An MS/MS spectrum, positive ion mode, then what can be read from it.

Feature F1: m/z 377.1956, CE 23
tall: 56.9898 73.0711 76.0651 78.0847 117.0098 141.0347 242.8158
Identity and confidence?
Ion formula probably C21H29O6+. This ion alone may not settle the call. Some main peaks are unassigned, so the spectrum may be mixed. The spectrum may be mixed. RT = 26.3 min

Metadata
Species: Homo sapiens
Acquired on: Thermo Orbitrap Exploris 240
Material: cultured fibroblast cells
Treatment: mock infection
Time: 24 hours post infection
Strain: HFF-hTERT fibroblasts
This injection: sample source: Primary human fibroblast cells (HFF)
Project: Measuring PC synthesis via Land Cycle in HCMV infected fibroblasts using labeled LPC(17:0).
